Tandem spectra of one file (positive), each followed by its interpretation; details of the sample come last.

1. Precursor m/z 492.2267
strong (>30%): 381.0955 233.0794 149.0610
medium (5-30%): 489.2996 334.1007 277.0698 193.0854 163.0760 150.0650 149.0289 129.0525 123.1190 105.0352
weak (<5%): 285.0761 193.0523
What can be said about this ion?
Ion C25H34NO9+, likely [M+NH4]+ of C25H30O9; structure open. Class: Benzene and substituted derivatives. This ion alone may not settle the call. RT 5.7 min.

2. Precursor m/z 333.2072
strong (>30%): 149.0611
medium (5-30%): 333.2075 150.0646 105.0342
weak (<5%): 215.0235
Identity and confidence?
Best ion formula, uncertain: C20H29O4+. A better scan would help confirm this. RT 5.5 min.

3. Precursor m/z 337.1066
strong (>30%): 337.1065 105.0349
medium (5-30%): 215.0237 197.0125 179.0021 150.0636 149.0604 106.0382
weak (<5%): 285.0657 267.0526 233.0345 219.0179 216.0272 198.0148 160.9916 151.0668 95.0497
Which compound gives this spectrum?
Main product ions: 149.0604 C9H9O2+, 105.0349 C7H5O+, 95.0497 C6H7O+. [M+Na]+ of C18H18O5, probably Diethylene glycol dibenzoate, O=C(OCCOCCOC(=O)c1ccccc1)c1ccccc1. RT 6.0 min.

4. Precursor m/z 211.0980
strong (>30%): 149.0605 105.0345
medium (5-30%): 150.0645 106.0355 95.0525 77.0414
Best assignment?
Fragments: 149.0605 C9H9O2+, 105.0345 C7H5O+. [M+H]+ of C11H14O4; a weak lead is 2-(2-Hydroxyethoxy)ethyl benzoate, O=C(OCCOCCO)c1ccccc1 or something close to it. Class: Benzene and substituted derivatives. RT 5.6 min.
Ranked candidates for C11H14O4 [M+H]+: 2-(2-Hydroxyethoxy)ethyl benzoate, O=C(OCCOCCO)c1ccccc1 41%; other 59%

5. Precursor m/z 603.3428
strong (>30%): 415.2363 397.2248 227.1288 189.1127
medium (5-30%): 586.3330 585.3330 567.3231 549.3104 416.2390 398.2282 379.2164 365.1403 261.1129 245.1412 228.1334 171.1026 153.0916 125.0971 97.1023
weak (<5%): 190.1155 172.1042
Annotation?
Precursor loses H2O to 585.3330, 2 H2O to 567.3231. Main product ions: 397.2248 C21H33O7+, 227.1288 C12H19O4+. Best ion formula, uncertain: C30H51O12+. RT 5.8 min.

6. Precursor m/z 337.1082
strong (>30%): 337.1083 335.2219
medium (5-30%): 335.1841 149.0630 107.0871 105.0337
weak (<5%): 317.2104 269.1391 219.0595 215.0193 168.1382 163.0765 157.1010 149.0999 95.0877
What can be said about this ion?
Best ion formula, uncertain: C18H18NaO5+. A better scan would help confirm this. RT 5.4 min.

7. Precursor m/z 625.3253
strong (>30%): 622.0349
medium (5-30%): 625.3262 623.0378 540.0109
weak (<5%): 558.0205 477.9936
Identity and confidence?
Best ion formula, uncertain: C30H50NaO12+. A better scan would help confirm this. Some main peaks are unassigned, so the spectrum may be mixed. RT 5.8 min.

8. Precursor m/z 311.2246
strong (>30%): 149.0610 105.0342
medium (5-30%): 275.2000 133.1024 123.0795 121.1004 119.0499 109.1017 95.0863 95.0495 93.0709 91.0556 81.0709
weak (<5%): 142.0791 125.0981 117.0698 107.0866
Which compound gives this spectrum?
Best ion formula, uncertain: C18H31O4+. A better scan would help confirm this. RT 5.5 min.

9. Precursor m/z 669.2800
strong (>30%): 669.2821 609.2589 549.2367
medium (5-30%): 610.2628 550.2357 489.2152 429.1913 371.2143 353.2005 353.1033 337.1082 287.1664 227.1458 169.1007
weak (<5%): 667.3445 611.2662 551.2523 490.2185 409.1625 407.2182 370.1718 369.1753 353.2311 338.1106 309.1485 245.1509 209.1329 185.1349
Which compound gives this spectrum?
Precursor loses C2H4O2 to 609.2589, C6H12O6 to 489.2152. Best ion formula, uncertain: C30H46NaO15+. A better scan would help confirm this. RT 5.4 min.

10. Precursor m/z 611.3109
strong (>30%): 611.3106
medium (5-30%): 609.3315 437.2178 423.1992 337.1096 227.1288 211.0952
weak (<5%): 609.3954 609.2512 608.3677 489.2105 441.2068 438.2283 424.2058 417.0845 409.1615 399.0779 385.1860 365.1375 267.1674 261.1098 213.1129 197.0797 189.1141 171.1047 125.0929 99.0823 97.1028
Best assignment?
Best ion formula, uncertain: C29H48NaO12+. RT 5.7 min.

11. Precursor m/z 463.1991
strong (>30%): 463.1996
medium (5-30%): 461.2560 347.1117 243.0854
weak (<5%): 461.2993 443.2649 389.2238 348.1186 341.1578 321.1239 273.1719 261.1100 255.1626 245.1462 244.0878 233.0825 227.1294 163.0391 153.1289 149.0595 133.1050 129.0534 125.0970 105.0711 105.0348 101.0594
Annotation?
Best ion formula, uncertain: C22H32NaO9+. A better scan would help confirm this. RT 5.4 min.

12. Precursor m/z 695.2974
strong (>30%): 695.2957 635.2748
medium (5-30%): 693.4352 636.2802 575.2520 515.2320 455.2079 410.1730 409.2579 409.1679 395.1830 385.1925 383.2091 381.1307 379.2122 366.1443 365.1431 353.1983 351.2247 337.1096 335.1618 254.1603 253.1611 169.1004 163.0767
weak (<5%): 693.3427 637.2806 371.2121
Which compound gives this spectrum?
Precursor loses C2H4O2 to 635.2748, C6H12O6 to 515.2320. Best ion formula, uncertain: C32H48NaO15+. A better scan would help confirm this. RT 5.5 min.

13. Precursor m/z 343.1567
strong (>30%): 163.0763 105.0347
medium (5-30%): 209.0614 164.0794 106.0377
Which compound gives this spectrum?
[M+H]+ of C20H22O5; best candidate, uncertain: Di(propylene glycol) dibenzoate, CC(COCC(C)OC(=O)c1ccccc1)OC(=O)c1ccccc1. Class: Benzene and substituted derivatives. RT 5.6 min.
Ranked candidates for C20H22O5 [M+H]+: Di(propylene glycol) dibenzoate, CC(COCC(C)OC(=O)c1ccccc1)OC(=O)c1ccccc1 59%; 2-(2-benzoyloxypropoxy)propyl benzoate, CC(COC(=O)c1ccccc1)OCC(C)OC(=O)c1ccccc1 11%; 3-(3-benzoyloxypropoxy)propyl benzoate, O=C(OCCCOCCCOC(=O)c1ccccc1)c1ccccc1 10%; 2-(1-benzoyloxypropan-2-yloxy)propyl benzoate, CC(COC(=O)c1ccccc1)OC(C)COC(=O)c1ccccc1 9%; other 11%

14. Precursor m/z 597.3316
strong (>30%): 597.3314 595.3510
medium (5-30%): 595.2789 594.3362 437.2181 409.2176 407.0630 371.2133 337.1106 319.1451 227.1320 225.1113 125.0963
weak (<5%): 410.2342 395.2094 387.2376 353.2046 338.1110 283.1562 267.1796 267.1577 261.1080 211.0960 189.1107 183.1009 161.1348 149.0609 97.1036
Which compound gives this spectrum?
Best ion formula, uncertain: C29H50NaO11+. A better scan would help confirm this. RT 5.8 min.

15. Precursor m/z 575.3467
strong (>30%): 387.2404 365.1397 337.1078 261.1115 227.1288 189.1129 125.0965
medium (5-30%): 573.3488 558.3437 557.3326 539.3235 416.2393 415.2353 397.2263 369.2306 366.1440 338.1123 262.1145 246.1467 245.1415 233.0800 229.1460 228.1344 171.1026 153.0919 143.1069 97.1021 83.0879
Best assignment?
Precursor loses H2O to 557.3326, 2 H2O to 539.3235. Best ion formula, uncertain: C29H51O11+. A better scan would help confirm this. RT 5.7 min.

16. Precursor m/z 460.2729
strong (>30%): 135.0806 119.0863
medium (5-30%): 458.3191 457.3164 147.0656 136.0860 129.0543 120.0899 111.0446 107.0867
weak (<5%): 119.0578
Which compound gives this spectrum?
Best ion formula, uncertain: C26H38NO6+. A better scan would help confirm this. RT 5.8 min.

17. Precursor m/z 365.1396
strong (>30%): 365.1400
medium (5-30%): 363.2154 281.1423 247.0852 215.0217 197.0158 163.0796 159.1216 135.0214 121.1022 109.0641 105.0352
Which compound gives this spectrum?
Best ion formula, uncertain: C20H22NaO5+. A better scan would help confirm this. RT 5.5 min.

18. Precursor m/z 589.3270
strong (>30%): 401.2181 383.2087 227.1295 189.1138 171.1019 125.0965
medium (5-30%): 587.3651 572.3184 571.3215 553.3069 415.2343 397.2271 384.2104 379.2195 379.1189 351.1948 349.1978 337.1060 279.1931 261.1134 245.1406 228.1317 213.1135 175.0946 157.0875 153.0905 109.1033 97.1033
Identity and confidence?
Precursor loses 2 H2O to 553.3069. Best ion formula, uncertain: C29H49O12+. RT 5.7 min.

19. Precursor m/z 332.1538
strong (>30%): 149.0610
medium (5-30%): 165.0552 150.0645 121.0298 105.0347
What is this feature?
[M+NH4]+ of C18H18O5, probably Diethylene glycol dibenzoate, O=C(OCCOCCOC(=O)c1ccccc1)c1ccccc1. Class: Benzene and substituted derivatives. A better scan would help confirm this. RT 5.2 min.
Ranked candidates for C18H18O5 [M+NH4]+: Diethylene glycol dibenzoate, O=C(OCCOCCOC(=O)c1ccccc1)c1ccccc1 77%; other 23%

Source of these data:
Sample origin: Homo sapiens
MS platform: maXis
Study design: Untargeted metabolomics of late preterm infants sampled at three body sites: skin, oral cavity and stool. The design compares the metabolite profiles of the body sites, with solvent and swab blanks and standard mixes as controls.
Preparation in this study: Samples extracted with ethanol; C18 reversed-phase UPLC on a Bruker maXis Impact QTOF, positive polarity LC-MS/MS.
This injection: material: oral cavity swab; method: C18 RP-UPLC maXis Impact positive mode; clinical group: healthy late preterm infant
